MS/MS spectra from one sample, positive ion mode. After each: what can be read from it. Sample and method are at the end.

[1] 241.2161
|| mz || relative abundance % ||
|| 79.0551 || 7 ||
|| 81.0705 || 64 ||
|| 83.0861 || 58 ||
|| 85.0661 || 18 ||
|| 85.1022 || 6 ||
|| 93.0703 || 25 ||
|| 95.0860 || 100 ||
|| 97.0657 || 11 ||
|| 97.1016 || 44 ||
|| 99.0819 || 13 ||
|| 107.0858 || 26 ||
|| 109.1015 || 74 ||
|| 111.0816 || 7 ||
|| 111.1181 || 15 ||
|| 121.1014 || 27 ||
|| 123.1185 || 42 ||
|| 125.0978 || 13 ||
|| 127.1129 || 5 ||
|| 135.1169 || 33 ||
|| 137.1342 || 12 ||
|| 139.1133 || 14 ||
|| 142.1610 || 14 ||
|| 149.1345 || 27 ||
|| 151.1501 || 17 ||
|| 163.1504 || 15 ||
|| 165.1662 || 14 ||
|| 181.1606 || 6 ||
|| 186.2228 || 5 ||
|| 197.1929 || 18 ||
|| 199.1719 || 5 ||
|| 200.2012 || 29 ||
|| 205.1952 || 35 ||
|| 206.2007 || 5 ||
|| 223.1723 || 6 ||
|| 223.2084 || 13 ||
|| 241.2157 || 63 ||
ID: C15H29O2+; most likely C15H28O2 as [M+H]+. No structure assigned. It comes off at 5.2 min.
Fragment ions: 79.0551 = C6H7+ | 81.0705 = C6H9+ | 83.0861 = C6H11+ | 85.1022 = C6H13+ | 93.0703 = C7H9+ | 95.0860 = C7H11+ | 97.0657 = C6H9O+ | 97.1016 = C7H13+ | 107.0858 = C8H11+ | 109.1015 = C8H13+ | 111.0816 = C7H11O+ | 111.1181 = C8H15+ | 121.1014 = C9H13+ | 127.1129 = C8H15O+ | 205.1952 = C15H25+ loss of 2 H2O | 241.2157 = precursor

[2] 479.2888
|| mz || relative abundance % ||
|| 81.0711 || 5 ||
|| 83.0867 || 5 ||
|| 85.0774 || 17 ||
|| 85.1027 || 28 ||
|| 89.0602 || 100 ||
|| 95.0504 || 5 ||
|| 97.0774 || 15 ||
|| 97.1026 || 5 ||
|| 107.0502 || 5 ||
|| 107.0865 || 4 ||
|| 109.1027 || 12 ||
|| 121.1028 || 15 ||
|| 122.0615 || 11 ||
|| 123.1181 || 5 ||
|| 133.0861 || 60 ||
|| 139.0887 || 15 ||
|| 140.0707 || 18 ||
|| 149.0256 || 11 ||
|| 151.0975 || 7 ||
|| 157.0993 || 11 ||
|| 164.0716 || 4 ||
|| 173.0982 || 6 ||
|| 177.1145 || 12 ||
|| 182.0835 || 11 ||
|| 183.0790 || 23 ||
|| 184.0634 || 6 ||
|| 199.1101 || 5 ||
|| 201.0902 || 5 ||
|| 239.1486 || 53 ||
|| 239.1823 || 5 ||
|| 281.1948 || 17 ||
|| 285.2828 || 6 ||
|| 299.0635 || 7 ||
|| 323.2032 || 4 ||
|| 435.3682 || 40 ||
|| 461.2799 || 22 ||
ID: Best ion formula, uncertain: C29H39N2O4+. A better scan would help confirm this. It comes off at 5.9 min.

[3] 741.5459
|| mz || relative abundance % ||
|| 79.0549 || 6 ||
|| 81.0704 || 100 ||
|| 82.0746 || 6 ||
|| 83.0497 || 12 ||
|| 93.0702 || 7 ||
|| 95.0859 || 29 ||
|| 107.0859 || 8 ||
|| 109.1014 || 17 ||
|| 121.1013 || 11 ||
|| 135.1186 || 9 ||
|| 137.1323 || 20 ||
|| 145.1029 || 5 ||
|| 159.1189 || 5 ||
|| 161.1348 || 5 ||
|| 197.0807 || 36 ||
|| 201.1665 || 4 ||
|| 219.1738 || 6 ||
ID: Small ions: 137.1323 C10H17+, 121.1013 C9H13+, 109.1014 C8H13+, 107.0859 C8H11+, 95.0859 C7H11+, 93.0702 C7H9+, 83.0497 C5H7O+, 81.0704 C6H9+, 79.0549 C6H7+. It comes off at 6.1 min.

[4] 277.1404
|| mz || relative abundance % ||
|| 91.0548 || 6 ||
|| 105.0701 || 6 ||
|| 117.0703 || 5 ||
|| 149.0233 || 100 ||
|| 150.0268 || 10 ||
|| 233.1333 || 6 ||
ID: Small ions: 105.0701 C8H9+, 91.0548 C7H7+. It comes off at 6.2 min.

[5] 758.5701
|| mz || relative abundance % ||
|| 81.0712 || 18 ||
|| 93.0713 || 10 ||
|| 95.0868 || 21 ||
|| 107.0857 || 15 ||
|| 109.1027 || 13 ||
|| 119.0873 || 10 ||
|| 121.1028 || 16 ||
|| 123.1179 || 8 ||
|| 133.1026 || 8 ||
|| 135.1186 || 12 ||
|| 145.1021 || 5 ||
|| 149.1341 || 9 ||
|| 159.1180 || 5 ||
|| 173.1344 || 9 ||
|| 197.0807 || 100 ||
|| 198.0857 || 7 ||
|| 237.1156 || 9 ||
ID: Small ions: 145.1021 C11H13+, 107.0857 C8H11+. It comes off at 6.3 min.

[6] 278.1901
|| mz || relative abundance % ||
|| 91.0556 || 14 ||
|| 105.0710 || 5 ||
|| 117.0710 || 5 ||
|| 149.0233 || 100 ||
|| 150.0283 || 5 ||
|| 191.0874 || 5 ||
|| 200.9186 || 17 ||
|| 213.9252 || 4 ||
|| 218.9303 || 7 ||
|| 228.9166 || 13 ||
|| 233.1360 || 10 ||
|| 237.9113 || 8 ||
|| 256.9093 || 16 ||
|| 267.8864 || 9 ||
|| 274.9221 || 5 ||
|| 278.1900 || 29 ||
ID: Best ion formula, uncertain: C20H24N+. Much of the strong signal is not assigned to this ion. It comes off at 8.5 min.

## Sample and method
Acquired on: Orbitrap (Q-Exactive)
Study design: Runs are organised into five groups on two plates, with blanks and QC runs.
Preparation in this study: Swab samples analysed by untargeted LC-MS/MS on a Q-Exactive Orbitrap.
Sample: run type: pooled QC
Repository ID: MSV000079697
